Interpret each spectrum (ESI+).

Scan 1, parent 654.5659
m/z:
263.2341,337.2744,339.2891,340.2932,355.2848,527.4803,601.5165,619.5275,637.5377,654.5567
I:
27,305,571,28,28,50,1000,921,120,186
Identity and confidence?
Best ion formula, uncertain: C39H76NO6+. Retention 6.1 min.
Assigned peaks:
m/z 637.5377 C39H73O6+ loss of NH3
m/z 619.5275 C39H71O5+ loss of H2O + NH3
m/z 601.5165 C39H69O4+ loss of 2 H2O + NH3
m/z 527.4803 C36H63O2+
m/z 339.2891 C21H39O3+
m/z 337.2744 C21H37O3+

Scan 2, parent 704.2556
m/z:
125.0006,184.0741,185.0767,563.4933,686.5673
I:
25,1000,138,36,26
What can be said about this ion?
Tentative formulas, best first: C38H39N3NaO9+, score 0.26. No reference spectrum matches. Retention 6.1 min.

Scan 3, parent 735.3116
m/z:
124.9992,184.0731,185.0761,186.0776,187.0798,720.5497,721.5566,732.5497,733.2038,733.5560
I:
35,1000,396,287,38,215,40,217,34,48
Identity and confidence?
Tentative formulas, best first: C40H51N2O7S2+, score 0.10. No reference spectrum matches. Retention 6.3 min.

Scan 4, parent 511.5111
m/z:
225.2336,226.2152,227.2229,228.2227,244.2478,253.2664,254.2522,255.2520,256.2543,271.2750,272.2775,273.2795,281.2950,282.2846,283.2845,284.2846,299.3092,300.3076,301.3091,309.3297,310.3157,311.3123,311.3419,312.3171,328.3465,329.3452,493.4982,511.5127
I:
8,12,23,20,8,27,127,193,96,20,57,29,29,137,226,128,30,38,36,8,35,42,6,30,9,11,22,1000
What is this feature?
Ion formula C32H65N2O2+; adduct and structure open. What was isolated is the M+2 isotope of that ion. Retention 6.6 min.

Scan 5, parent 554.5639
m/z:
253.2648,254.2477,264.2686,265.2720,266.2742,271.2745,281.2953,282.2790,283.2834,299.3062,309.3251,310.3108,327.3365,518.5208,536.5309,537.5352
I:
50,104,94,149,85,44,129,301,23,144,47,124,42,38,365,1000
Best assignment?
Tentative formulas, best first: C34H72N3O2+, score 0.19. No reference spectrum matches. Retention 7.2 min.

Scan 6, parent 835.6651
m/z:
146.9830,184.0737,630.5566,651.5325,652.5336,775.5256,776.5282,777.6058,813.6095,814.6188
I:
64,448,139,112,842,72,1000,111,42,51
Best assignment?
Best ion formula, uncertain: C49H92N2O6P+. Retention 7.3 min.
Assigned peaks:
m/z 777.6058 C46H84NO6P+•
m/z 652.5336 C38H73N2O4P+•
m/z 630.5566 C37H77NO4P+
m/z 184.0737 C5H15NO4P+

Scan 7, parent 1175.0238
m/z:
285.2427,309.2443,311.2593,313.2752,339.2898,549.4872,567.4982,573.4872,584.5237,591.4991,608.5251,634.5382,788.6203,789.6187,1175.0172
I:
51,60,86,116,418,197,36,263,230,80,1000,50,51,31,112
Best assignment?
Best ion formula, uncertain: C72H136NO10+. This ion alone may not settle the call. Some main peaks are unassigned, so the spectrum may be mixed. Retention 7.5 min.

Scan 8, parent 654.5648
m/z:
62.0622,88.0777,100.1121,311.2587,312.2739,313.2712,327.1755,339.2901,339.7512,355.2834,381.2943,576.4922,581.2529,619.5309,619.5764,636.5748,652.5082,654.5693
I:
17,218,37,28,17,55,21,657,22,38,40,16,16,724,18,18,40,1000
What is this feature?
Best ion formula, uncertain: C39H76NO6+. Retention 7.6 min.
Assigned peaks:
m/z 654.5693 precursor
m/z 619.5309 C39H71O5+ loss of H2O + NH3
m/z 355.2834 C21H39O4+
m/z 339.2901 C21H39O3+

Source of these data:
Organism or sample type: Homo sapiens
Material: cultured liver cells
Strain: Huh-7
Method: positive mode QTOF
Project: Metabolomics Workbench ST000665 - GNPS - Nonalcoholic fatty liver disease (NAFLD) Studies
